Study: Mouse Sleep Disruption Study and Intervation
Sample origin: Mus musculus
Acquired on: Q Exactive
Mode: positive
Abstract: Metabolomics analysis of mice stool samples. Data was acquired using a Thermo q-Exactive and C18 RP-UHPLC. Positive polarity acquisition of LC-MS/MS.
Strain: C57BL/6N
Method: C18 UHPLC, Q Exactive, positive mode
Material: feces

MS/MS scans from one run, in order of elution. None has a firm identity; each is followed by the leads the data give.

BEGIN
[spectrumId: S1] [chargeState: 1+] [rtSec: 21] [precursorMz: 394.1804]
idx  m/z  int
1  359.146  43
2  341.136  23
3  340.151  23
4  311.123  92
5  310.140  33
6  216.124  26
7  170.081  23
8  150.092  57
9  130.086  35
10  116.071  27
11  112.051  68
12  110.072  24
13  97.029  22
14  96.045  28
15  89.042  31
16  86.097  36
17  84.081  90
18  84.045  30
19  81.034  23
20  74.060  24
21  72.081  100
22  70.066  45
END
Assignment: Low-mass fragments fit 116.071 C5H10NO2+, 86.097 C5H12N+, 84.081 C5H10N+, 84.045 C4H6NO+, 81.034 C5H5O+, 74.060 C3H8NO+, 72.081 C4H10N+, 70.066 C4H8N+. Ranked ion formulas (unconfirmed): C19H28N3O4S+ (score 0.24, explains 86%).

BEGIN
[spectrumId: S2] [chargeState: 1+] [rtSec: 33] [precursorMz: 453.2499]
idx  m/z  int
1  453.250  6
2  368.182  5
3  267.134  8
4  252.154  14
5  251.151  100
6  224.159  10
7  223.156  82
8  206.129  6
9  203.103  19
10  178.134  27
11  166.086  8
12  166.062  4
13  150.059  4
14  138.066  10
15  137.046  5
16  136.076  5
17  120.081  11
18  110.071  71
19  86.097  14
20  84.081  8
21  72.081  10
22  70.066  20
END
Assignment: Low-mass fragments fit 138.066 C6H8N3O+, 86.097 C5H12N+, 84.081 C5H10N+, 72.081 C4H10N+, 70.066 C4H8N+. Ranked ion formulas (unconfirmed): C25H33N4O4+ (score 0.33, explains 89%).

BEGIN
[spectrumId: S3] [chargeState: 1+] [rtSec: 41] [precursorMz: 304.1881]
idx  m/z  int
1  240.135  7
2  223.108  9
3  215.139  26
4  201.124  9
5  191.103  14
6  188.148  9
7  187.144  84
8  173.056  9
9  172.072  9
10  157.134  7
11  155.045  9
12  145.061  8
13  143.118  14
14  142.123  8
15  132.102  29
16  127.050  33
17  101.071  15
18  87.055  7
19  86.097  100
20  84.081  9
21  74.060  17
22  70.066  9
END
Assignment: Likely formula C13H25N3O5 ([M+H]+, ion C13H26N3O5+). Class: Polypeptides. Confidence 0.94.
Chance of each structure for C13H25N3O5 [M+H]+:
  Ile-Ala-Thr, CCC(C)C(N)C(=O)NC(C)C(=O)NC(C(=O)O)C(C)O, p=0.23
  Ile-Thr-Ala, CCC(C)C(N)C(=O)NC(C(=O)NC(C)C(=O)O)C(C)O, p=0.04
  something else, p=0.73
Peaks:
  70.066 C4H8N+
  74.060 C3H8NO+
  84.081 C5H10N+
  86.097 C5H12N+
  87.055 C3H7N2O+
  101.071 C4H9N2O+
  127.050 C5H7N2O2+
  132.102 C6H14NO2+
  142.123 C8H16NO+
  143.118 C7H15N2O+
  145.061 C5H9N2O3+
  155.045 C6H7N2O3+
  157.134 C8H17N2O+
  172.072 C6H10N3O3+
  173.056 C6H9N2O4+
  187.144 C9H19N2O2+
  191.103 C7H15N2O4+
  201.124 C9H17N2O3+
  215.139 C10H19N2O3+ (C3H7NO2 lost)
  223.108 C11H15N2O3+ (C2H11NO2 lost)
  240.135 C11H18N3O3+ (C2H8O2 lost)

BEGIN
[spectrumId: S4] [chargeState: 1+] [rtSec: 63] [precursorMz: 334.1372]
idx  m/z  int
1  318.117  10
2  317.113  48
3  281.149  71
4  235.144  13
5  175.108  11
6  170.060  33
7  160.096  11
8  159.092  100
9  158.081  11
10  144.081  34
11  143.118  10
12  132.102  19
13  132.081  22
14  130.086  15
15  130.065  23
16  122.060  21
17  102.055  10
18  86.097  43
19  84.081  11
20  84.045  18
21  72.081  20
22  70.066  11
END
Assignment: Low-mass fragments fit 159.092 C10H11N2+, 144.081 C10H10N+, 132.081 C9H10N+, 130.065 C9H8N+, 102.055 C4H8NO2+, 86.097 C5H12N+, 84.081 C5H10N+, 84.045 C4H6NO+, 72.081 C4H10N+, 70.066 C4H8N+.

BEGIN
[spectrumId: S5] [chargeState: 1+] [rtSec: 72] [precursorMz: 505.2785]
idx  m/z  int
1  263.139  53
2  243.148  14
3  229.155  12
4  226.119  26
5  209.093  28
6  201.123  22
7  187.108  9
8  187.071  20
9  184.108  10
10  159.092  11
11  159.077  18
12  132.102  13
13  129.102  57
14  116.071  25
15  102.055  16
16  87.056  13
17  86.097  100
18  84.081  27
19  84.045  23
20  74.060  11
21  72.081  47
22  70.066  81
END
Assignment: Low-mass fragments fit 159.092 C10H11N2+, 116.071 C5H10NO2+, 102.055 C4H8NO2+, 87.056 C3H7N2O+, 86.097 C5H12N+, 84.081 C5H10N+, 84.045 C4H6NO+, 74.060 C3H8NO+, 72.081 C4H10N+, 70.066 C4H8N+.

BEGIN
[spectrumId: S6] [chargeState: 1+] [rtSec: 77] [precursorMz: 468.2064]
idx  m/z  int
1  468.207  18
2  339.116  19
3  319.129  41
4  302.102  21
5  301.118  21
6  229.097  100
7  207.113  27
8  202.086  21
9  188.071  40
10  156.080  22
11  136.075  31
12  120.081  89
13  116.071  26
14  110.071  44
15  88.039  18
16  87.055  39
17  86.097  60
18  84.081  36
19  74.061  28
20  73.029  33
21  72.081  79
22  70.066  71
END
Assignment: Best ion formula, uncertain: C20H30N5O8+. Confidence 0.52.
Peaks:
  70.066 C4H8N+
  72.081 C4H10N+
  73.029 C3H5O2+
  74.061 C3H8NO+
  84.081 C5H10N+
  86.097 C5H12N+
  87.055 C3H7N2O+
  88.039 C3H6NO2+
  110.071 C5H8N3+
  116.071 C5H10NO2+
  136.075 C8H10NO+
  188.071 C11H10NO2+
  207.113 C11H15N2O2+
  229.097 C13H13N2O2+
  301.118 C16H17N2O4+
  302.102 C16H16NO5+
  319.129 C16H19N2O5+
  339.116 C13H17N5O6+•
  468.207 C20H30N5O8+ (precursor)

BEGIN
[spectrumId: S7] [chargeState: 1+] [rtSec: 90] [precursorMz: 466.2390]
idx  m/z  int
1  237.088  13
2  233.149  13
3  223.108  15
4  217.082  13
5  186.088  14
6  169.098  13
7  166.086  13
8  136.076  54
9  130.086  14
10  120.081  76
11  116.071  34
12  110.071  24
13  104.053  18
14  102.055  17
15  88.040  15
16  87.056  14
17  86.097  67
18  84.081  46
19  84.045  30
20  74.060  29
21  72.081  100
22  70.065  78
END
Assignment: Low-mass fragments fit 136.076 C8H10NO+, 116.071 C5H10NO2+, 102.055 C4H8NO2+, 88.040 C3H6NO2+, 87.056 C3H7N2O+, 86.097 C5H12N+, 84.081 C5H10N+, 84.045 C4H6NO+, 74.060 C3H8NO+, 72.081 C4H10N+, 70.065 C4H8N+. Ranked ion formulas (unconfirmed): C19H36N3O10+ (score 0.13, explains 96%).

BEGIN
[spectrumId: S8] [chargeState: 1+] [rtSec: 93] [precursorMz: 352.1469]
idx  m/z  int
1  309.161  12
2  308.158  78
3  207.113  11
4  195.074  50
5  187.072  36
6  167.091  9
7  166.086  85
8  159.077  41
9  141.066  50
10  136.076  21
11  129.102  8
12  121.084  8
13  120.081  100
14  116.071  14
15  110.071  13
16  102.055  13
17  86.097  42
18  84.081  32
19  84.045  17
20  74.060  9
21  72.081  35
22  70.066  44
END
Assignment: Precursor loses CO2 to 308.158. Low-mass fragments fit 159.077 C6H11N2O3+, 141.066 C6H9N2O2+, 129.102 C6H13N2O+, 116.071 C5H10NO2+, 102.055 C4H8NO2+, 86.097 C5H12N+, 84.081 C5H10N+, 84.045 C4H6NO+, 74.060 C3H8NO+, 72.081 C4H10N+, 70.066 C4H8N+.

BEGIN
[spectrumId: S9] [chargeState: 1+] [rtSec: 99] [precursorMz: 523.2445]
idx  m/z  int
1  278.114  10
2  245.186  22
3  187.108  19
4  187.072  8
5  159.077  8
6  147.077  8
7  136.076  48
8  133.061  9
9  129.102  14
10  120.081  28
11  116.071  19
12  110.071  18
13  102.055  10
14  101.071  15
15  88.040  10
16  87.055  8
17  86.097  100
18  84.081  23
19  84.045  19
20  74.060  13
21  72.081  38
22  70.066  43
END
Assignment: Low-mass fragments fit 116.071 C5H10NO2+, 102.055 C4H8NO2+, 101.071 C4H9N2O+, 88.040 C3H6NO2+, 87.055 C3H7N2O+, 86.097 C5H12N+, 84.081 C5H10N+, 84.045 C4H6NO+, 74.060 C3H8NO+, 72.081 C4H10N+, 70.066 C4H8N+. Ranked ion formulas (unconfirmed): C29H35N2O7+ (score 0.23, explains 95%).

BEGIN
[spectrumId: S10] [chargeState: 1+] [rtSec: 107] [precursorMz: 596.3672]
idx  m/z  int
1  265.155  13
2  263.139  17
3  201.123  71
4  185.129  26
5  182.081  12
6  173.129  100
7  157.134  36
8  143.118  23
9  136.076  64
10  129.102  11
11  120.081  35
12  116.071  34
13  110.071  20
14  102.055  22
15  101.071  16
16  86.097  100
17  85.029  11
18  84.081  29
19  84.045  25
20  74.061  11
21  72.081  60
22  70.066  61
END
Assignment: Low-mass fragments fit 157.134 C8H17N2O+, 143.118 C7H15N2O+, 116.071 C5H10NO2+, 110.071 C5H8N3+, 102.055 C4H8NO2+, 101.071 C4H9N2O+, 86.097 C5H12N+, 85.029 C4H5O2+, 84.081 C5H10N+, 84.045 C4H6NO+, 74.061 C3H8NO+, 72.081 C4H10N+, 70.066 C4H8N+.

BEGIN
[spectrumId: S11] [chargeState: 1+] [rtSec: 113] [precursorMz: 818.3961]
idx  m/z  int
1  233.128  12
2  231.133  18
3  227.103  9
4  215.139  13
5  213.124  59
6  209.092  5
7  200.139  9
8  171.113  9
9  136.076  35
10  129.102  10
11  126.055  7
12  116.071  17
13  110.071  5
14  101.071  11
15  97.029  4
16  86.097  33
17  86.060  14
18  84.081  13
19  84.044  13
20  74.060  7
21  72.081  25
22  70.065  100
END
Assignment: Low-mass fragments fit 126.055 C6H8NO2+, 116.071 C5H10NO2+, 101.071 C4H9N2O+, 86.097 C5H12N+, 86.060 C4H8NO+, 84.081 C5H10N+, 84.044 C4H6NO+, 74.060 C3H8NO+, 72.081 C4H10N+, 70.065 C4H8N+.

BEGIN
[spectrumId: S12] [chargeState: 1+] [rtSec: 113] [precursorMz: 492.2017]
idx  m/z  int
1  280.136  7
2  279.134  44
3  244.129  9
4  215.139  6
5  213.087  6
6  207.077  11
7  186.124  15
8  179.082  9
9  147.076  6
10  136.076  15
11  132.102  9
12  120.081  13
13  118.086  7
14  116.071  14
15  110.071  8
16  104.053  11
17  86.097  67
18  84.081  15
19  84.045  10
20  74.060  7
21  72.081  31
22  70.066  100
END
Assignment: Low-mass fragments fit 147.076 C5H11N2O3+, 118.086 C5H12NO2+, 116.071 C5H10NO2+, 110.071 C5H8N3+, 86.097 C5H12N+, 84.081 C5H10N+, 84.045 C4H6NO+, 74.060 C3H8NO+, 72.081 C4H10N+, 70.066 C4H8N+.

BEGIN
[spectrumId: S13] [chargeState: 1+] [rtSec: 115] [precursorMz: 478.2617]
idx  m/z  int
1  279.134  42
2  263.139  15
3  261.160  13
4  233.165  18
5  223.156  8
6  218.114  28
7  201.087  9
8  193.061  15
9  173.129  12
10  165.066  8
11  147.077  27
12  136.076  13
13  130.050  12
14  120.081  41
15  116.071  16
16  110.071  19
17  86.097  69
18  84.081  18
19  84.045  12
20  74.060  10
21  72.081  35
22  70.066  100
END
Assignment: Best ion formula, uncertain: C21H37N5NaO6+. This ion alone may not settle the call. Confidence 0.71.
Peaks:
  70.066 C4H8N+
  72.081 C4H10N+
  74.060 C3H8NO+
  84.045 C4H6NO+
  84.081 C5H10N+
  86.097 C5H12N+
  110.071 C5H8N3+
  116.071 C5H10NO2+
  130.050 C5H8NO3+
  136.076 C8H10NO+
  147.077 C5H11N2O3+
  165.066 C8H9N2O2+
  173.129 C8H17N2O2+
  193.061 C9H9N2O3+
  201.087 C8H13N2O4+
  218.114 C8H16N3O4+
  223.156 C11H19N4O+
  233.165 C14H21N2O+
  263.139 C14H19N2O3+
  279.134 C14H19N2O4+

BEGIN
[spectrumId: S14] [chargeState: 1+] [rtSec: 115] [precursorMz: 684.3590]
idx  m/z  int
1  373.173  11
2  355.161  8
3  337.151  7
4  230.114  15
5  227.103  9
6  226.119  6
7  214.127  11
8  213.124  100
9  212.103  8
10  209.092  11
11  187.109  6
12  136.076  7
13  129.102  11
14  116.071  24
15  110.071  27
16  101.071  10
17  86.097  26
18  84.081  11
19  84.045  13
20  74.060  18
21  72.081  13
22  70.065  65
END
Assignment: Likely formula C30H49N7O11 ([M+H]+, ion C30H50N7O11+). Confidence 0.89.
Chance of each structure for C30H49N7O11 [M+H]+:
  CC(=O)NC(C(=O)NC(C(=O)NC(CCC(N)=O)C(=O)NC(C(=O)N1CCCC1C(=O)N1CCCC1C(=O)O)C(C)C)C(C)O)C(C)O (in silico), p=0.20
  something else, p=0.80
Peaks:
  70.065 C4H8N+
  72.081 C4H10N+
  74.060 C3H8NO+
  84.045 C4H6NO+
  84.081 C5H10N+
  86.097 C5H12N+
  101.071 C4H9N2O+
  110.071 C5H8N3+
  116.071 C5H10NO2+
  129.102 C6H13N2O+
  136.076 C8H10NO+
  187.109 C8H15N2O3+
  209.092 C10H13N2O3+
  212.103 C9H14N3O3+
  213.124 C10H17N2O3+
  226.119 C10H16N3O3+
  230.114 C9H16N3O4+

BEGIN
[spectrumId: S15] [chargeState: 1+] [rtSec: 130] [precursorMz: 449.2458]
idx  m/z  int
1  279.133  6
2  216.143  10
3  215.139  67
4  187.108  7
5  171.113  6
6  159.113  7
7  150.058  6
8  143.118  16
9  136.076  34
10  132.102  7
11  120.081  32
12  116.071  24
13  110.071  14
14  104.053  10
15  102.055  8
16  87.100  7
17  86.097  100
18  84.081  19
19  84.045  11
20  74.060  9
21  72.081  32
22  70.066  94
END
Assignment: Low-mass fragments fit 116.071 C5H10NO2+, 102.055 C4H8NO2+, 86.097 C5H12N+, 84.081 C5H10N+, 84.045 C4H6NO+, 74.060 C3H8NO+, 72.081 C4H10N+, 70.066 C4H8N+. Ranked ion formulas (unconfirmed): C24H37N2O4S+ (score 0.19, explains 93%).

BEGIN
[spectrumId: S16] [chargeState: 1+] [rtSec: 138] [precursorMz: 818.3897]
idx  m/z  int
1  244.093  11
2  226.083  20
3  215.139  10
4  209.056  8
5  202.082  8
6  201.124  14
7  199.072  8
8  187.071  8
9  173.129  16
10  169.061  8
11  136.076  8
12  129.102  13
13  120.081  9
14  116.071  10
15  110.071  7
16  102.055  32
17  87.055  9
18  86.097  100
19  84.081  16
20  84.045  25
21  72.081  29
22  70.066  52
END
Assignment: Low-mass fragments fit 169.061 C7H9N2O3+, 116.071 C5H10NO2+, 110.071 C5H8N3+, 102.055 C4H8NO2+, 87.055 C3H7N2O+, 86.097 C5H12N+, 84.081 C5H10N+, 84.045 C4H6NO+, 72.081 C4H10N+, 70.066 C4H8N+.

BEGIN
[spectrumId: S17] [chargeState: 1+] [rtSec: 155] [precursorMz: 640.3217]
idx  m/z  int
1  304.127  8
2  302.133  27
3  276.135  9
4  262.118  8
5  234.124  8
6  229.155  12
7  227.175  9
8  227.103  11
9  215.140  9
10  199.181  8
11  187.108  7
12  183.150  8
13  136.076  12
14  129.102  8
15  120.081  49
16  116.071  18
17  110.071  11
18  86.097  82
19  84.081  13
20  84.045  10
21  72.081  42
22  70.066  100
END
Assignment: Low-mass fragments fit 116.071 C5H10NO2+, 110.071 C5H8N3+, 86.097 C5H12N+, 84.081 C5H10N+, 84.045 C4H6NO+, 72.081 C4H10N+, 70.066 C4H8N+.

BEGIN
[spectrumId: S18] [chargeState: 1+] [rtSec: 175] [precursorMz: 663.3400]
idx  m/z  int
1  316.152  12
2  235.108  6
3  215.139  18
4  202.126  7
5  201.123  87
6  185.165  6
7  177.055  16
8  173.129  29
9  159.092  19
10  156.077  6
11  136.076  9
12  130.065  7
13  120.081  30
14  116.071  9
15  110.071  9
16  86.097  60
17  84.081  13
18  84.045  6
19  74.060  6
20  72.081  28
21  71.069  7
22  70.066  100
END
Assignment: Low-mass fragments fit 159.092 C10H11N2+, 130.065 C9H8N+, 116.071 C5H10NO2+, 86.097 C5H12N+, 84.081 C5H10N+, 84.045 C4H6NO+, 74.060 C3H8NO+, 72.081 C4H10N+, 70.066 C4H8N+.

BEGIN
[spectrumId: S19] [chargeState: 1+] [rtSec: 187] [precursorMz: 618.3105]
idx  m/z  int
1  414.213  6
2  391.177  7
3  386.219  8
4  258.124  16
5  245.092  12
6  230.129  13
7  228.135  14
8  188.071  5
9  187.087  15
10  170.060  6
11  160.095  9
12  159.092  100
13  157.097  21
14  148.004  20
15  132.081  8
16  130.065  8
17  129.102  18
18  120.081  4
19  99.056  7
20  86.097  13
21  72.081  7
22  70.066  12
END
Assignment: Low-mass fragments fit 159.092 C10H11N2+, 132.081 C9H10N+, 130.065 C9H8N+, 99.056 C4H7N2O+, 86.097 C5H12N+, 72.081 C4H10N+, 70.066 C4H8N+.

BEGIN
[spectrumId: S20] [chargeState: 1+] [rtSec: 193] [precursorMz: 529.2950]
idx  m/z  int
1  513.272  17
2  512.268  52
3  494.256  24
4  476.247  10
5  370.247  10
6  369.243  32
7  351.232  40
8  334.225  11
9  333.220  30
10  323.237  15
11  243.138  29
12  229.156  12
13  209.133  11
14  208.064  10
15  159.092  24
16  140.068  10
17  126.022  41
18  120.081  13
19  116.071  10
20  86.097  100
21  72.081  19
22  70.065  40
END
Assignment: Best ion formula, uncertain: C26H45N2O7S+. Class: Steroids and steroid derivatives. Confidence 0.53.
Peaks:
  70.065 C4H8N+
  72.081 C4H10N+
  86.097 C5H12N+
  116.071 C5H10NO2+
  126.022 C2H8NO3S+
  159.092 C10H11N2+
  208.064 C7H14NO4S+
  229.156 C11H21N2O3+
  243.138 C16H19O2+
  476.247 C26H38NO5S+ (2 H2O + NH3 lost)
  494.256 C26H40NO6S+ (H2O + NH3 lost)
  512.268 C26H42NO7S+ (NH3 lost)

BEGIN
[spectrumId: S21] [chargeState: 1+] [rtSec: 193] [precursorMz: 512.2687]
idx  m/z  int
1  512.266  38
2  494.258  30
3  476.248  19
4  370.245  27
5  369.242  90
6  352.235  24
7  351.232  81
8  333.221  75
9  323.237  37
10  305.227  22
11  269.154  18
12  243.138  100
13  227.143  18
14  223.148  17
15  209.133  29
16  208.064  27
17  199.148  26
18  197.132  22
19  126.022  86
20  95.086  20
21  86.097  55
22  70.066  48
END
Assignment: Best ion formula, uncertain: C26H42NO7S+. Class: Steroids and steroid derivatives. Confidence 0.69.
Peaks:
  70.066 C4H8N+
  86.097 C5H12N+
  95.086 C7H11+
  126.022 C2H8NO3S+
  197.132 C15H17+
  199.148 C15H19+
  208.064 C7H14NO4S+
  209.133 C16H17+
  223.148 C17H19+
  227.143 C16H19O+
  243.138 C16H19O2+
  269.154 C18H21O2+
  305.227 C23H29+
  323.237 C23H31O+
  333.221 C24H29O+
  351.232 C24H31O2+
  369.242 C24H33O3+
  476.248 C26H38NO5S+ (2 H2O lost)
  494.258 C26H40NO6S+ (H2O lost)
  512.266 C26H42NO7S+ (precursor)

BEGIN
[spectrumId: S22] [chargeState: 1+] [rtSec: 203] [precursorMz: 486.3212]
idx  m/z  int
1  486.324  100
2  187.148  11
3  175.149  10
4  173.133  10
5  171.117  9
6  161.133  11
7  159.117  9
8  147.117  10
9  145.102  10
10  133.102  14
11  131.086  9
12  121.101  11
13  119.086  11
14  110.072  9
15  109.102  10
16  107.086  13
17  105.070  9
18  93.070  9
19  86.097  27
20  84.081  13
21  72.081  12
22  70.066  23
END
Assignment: Ranked ion formulas (unconfirmed): C29H44NO5+ (score 0.86, explains 100%). Assuming C29H44NO5+: assigned ions: 187.148 C14H19+, 175.149 C13H19+, 173.133 C13H17+, 171.117 C13H15+, 161.133 C12H17+, 159.117 C12H15+, 147.117 C11H15+, 145.102 C11H13+, 133.102 C10H13+, 131.086 C10H11+, 121.101 C9H13+, 119.086 C9H11+, 109.102 C8H13+, 107.086 C8H11+, 105.070 C8H9+, 93.070 C7H9+, 86.097 C5H12N+, 84.081 C5H10N+, 72.081 C4H10N+, 70.066 C4H8N+.
